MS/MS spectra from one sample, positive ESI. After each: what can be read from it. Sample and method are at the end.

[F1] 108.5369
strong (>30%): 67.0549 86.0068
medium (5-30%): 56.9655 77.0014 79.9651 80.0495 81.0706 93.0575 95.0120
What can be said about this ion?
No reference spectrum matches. Formula: undetermined. Elutes at 367 s.

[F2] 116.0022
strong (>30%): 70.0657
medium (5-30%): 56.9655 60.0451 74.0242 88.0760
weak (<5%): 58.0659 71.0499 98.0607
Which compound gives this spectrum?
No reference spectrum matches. Formula: undetermined. Elutes at 368 s.

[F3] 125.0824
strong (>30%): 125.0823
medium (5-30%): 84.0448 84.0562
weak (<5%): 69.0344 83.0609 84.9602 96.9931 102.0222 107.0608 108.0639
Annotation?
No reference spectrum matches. Formula: undetermined. Small ions: 84.0448 C4H6NO+, 83.0609 C4H7N2+. Commonly read as 84.0448 (glutamate or glutamine fragment), though other structures fit. Elutes at 369 s.

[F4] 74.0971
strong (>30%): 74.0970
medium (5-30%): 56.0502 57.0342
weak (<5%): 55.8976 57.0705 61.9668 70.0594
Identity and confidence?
Tentative composition C4H12N+. Elutes at 369 s.

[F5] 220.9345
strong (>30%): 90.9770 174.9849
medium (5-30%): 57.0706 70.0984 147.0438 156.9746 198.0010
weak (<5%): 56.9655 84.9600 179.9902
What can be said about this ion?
Reads as inorganic or metal-containing ion. Estimated probability 0.80. Elutes at 369 s.

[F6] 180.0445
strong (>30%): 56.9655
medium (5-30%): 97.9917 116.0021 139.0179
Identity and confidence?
Reads as calcium adduct ion (CaC6H10N3O+). Estimated probability 0.59. Elutes at 370 s.

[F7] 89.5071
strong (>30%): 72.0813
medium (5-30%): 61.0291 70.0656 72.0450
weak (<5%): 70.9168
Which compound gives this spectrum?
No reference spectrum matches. Formula: undetermined. Elutes at 371 s.

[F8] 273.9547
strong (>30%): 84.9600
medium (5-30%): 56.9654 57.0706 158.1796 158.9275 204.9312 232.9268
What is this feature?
Reads as inorganic or metal-containing ion. Estimated probability 0.65. Elutes at 371 s.

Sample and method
Instrument: Q Exactive Plus
Study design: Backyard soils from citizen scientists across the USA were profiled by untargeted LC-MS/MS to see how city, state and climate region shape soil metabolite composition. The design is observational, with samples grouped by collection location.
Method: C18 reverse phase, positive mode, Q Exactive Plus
Material: backyard soil
Setting: city
Extract: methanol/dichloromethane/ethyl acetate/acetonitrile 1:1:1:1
State: OK
Study: Universtiy of Oklahoma USA soils 2019
